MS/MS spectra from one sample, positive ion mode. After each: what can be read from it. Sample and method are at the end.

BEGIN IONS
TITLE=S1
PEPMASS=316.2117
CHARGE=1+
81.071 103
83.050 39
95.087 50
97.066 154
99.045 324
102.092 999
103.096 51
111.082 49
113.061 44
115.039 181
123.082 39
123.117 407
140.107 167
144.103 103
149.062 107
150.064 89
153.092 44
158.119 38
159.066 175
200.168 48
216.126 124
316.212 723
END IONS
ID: Ion formula probably C16H30NO5+. (p = 0.79). RT 3.2 min.
Peaks: 316.212 = precursor; 159.066 = C7H11O4+; 153.092 = C9H13O2+; 115.039 = C5H7O3+; 113.061 = C6H9O2+; 111.082 = C7H11O+; 99.045 = C5H7O2+; 95.087 = C7H11+

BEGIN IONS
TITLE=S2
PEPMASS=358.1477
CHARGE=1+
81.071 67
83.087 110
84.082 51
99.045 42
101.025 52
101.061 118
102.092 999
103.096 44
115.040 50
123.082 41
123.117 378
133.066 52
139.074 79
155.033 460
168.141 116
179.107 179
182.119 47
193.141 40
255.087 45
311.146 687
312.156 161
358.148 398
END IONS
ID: Small ions: 102.092 C5H12NO+. No confident formula. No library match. RT 3.2 min.

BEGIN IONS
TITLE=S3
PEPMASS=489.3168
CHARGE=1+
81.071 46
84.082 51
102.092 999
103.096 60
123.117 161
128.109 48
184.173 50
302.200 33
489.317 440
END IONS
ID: Small ions: 102.092 C5H12NO+. Tentative formulas, best first: C24H45N2O8+ 0.20. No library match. RT 3.0 min.

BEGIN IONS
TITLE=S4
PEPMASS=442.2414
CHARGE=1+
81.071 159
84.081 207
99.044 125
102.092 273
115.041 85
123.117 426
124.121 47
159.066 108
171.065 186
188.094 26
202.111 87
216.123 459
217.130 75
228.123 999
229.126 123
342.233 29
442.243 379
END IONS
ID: Small ions: 102.092 C5H12NO+, 99.044 C5H7O2+, 84.081 C5H10N+, 81.071 C6H9+. No confident formula. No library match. RT 3.1 min.

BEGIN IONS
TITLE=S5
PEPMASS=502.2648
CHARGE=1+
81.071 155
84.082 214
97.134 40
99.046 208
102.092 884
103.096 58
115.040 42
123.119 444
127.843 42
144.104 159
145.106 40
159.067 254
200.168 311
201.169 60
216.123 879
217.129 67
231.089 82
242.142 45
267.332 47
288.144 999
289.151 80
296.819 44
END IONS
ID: Small ions: 159.067 C8H7N4+, 102.092 C5H12NO+. No confident formula. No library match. RT 3.1 min.

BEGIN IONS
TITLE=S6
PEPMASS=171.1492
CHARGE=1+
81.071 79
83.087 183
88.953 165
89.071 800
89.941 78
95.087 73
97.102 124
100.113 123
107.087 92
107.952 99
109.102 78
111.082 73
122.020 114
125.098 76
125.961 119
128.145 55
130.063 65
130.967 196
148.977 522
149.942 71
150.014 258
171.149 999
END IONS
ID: Ion formula probably C9H19N2O+. RT 3.0 min.

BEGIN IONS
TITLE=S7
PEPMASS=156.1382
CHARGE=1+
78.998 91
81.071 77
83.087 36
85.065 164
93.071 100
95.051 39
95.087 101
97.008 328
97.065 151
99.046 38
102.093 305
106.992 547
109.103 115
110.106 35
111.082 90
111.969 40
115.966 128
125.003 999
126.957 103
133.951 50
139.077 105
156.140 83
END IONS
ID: Ion formula probably C9H18NO+. Possibly formed in the source. Some main peaks are unassigned, so the spectrum may be mixed. RT 3.0 min.

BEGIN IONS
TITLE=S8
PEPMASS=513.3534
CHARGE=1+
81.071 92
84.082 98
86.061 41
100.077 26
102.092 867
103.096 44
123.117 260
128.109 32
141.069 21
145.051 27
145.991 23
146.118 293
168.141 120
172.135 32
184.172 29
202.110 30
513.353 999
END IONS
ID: Small ions: 102.092 C5H12NO+. Tentative formulas, best first: C27H49N2O7+ 0.26. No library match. RT 3.1 min.

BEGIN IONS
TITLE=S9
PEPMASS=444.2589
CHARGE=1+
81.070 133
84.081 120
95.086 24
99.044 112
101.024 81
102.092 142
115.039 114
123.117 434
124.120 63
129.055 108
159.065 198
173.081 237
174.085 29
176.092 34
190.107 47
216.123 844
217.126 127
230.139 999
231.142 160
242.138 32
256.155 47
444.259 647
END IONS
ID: Ion formula probably C22H38NO8+. (p = 0.69). RT 3.0 min.
Ranked candidates for C22H37NO8 [M+H]+: CCOC(=O)CCC(=O)OCCN1C(C)(C)CC(OC(=O)CCC(=O)OC)CC1(C)C (in silico) 0.12; not listed 0.88
Peaks: 444.259 = precursor; 256.155 = C13H22NO4+; 230.139 = C11H20NO4+; 216.123 = C10H18NO4+; 190.107 = C8H16NO4+; 173.081 = C8H13O4+; 159.065 = C7H11O4+; 129.055 = C6H9O3+; 115.039 = C5H7O3+; 102.092 = C5H12NO+; 101.024 = C4H5O3+; 99.044 = C5H7O2+; 84.081 = C5H10N+; 81.070 = C6H9+

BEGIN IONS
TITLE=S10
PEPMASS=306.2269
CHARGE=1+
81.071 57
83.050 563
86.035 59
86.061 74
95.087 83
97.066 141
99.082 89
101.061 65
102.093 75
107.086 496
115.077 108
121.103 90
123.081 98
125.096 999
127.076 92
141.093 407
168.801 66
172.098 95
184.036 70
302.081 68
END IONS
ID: Small ions: 107.086 C8H11+, 83.050 C5H7O+. Tentative formulas, best first: C15H32NO5+ 0.47. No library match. RT 3.0 min.

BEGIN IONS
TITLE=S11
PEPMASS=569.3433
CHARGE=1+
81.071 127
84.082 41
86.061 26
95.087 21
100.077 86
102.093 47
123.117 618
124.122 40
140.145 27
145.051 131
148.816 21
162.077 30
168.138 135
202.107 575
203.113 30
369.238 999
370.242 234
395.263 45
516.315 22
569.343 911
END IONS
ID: Small ions: 145.051 C7H5N4+. No confident formula. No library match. RT 3.1 min.

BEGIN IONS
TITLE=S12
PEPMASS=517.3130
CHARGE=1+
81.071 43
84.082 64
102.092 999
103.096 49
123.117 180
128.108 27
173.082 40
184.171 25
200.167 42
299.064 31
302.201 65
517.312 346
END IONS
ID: Small ions: 102.092 C5H12NO+. No confident formula. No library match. RT 3.0 min.

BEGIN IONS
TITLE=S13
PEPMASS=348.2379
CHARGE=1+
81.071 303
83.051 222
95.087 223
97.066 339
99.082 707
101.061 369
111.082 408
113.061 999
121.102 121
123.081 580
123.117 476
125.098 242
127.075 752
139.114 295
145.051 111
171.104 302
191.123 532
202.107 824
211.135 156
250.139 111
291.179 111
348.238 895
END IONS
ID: Ion formula probably C17H34NO6+. Another ion of the same compound would help confirm this. RT 3.1 min.

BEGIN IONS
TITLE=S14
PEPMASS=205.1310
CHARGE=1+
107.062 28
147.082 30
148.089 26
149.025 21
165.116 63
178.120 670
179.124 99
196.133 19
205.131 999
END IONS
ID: The ion is C10H18N2NaO+. This scan alone may not settle the call. (p = 0.93). RT 3.0 min.
Peaks: 205.131 = precursor; 178.120 = C9H17NNaO+ (loss of HCN)

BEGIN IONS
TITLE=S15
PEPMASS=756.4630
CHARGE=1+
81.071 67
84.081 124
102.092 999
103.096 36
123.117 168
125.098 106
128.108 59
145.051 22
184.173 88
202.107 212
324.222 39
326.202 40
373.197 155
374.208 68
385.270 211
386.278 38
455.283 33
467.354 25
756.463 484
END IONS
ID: Small ions: 102.092 C5H12NO+, 84.081 C5H10N+. No confident formula. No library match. RT 3.0 min.

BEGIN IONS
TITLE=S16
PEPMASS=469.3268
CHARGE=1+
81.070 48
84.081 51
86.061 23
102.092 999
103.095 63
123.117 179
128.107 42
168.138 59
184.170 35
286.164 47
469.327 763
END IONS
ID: Ion formula probably C25H45N2O6+. (p = 0.52). RT 2.9 min.
Peaks: 469.327 = precursor; 168.138 = C10H18NO+; 128.107 = C7H14NO+; 102.092 = C5H12NO+; 84.081 = C5H10N+; 81.070 = C6H9+

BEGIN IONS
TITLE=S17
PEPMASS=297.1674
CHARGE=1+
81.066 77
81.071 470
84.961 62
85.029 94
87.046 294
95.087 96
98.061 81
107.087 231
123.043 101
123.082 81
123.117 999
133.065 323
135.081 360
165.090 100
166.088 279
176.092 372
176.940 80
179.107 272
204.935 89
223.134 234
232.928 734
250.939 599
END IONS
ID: Ion formula probably C14H26NaO5+. This spectrum alone may not be enough to confirm it. RT 3.0 min.

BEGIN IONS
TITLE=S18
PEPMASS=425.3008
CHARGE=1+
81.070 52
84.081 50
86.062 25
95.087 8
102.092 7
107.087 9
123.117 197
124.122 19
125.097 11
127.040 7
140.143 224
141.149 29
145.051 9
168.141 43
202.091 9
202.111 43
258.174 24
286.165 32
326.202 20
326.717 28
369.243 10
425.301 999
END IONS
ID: Ion formula probably C23H41N2O5+. (p = 0.58). RT 3.0 min.
Ranked candidates for C23H40N2O5 [M+H]+: CC1(C)CC(OC(=O)C(CC=O)C(=O)OC2CC(C)(C)NC(C)(C)C2)CC(C)(C)N1 0.14; CC(=O)C(C(=O)OC1CC(C)(C)NC(C)(C)C1)C(=O)OC1CC(C)(C)NC(C)(C)C1 0.14; not listed 0.72
Peaks: 425.301 = precursor; 286.165 = C14H24NO5+; 202.111 = C12H14N2O+•; 140.143 = C9H18N+; 125.097 = C8H13O+; 84.081 = C5H10N+; 81.070 = C6H9+

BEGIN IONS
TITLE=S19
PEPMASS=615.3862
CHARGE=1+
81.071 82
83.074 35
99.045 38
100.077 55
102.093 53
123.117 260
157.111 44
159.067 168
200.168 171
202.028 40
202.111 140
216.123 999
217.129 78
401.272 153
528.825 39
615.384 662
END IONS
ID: Small ions: 159.067 C8H7N4+. No confident formula. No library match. RT 3.2 min.

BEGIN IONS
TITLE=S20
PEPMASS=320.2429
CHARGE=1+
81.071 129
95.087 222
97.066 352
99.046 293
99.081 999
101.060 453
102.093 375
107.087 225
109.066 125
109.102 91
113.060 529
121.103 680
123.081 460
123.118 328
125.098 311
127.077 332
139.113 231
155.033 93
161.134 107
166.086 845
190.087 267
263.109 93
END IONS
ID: Ion formula probably C16H34NO5+. This scan alone may not settle the call. (p = 0.79). RT 3.0 min.
Peaks: 166.086 = C9H12NO2+; 123.081 = C8H11O+; 113.060 = C6H9O2+; 109.102 = C8H13+; 109.066 = C7H9O+; 107.087 = C8H11+; 101.060 = C5H9O2+; 99.081 = C6H11O+; 95.087 = C7H11+; 81.071 = C6H9+

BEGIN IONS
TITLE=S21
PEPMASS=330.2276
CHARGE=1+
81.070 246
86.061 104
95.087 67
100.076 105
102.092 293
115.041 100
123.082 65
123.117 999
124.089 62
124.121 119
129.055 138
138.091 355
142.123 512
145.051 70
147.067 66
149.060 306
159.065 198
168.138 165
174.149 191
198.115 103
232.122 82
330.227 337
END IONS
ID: Ion formula probably C17H32NO5+. This scan alone may not settle the call. (p = 0.67). RT 3.1 min.
Peaks: 330.227 = precursor; 174.149 = C9H20NO2+; 168.138 = C10H18NO+; 159.065 = C7H11O4+; 149.060 = C9H9O2+; 142.123 = C8H16NO+; 138.091 = C8H12NO+; 129.055 = C6H9O3+; 102.092 = C5H12NO+; 100.076 = C5H10NO+; 86.061 = C4H8NO+; 81.070 = C6H9+

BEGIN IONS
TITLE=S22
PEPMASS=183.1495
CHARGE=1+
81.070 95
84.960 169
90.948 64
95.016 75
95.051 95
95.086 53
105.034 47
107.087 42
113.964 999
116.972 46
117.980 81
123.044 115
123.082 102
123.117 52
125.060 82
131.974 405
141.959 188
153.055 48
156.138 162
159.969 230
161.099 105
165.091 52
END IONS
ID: Ion formula probably C10H19N2O+. This scan alone may not settle the call. Some main peaks are unassigned, so the spectrum may be mixed. RT 3.0 min.

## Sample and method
Listed for the study as a whole: Homo sapiens, environmental samples
MS platform: Orbitrap (Q-Exactive)
Preparation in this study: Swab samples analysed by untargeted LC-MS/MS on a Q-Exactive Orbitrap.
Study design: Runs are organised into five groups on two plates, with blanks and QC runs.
Material: swab
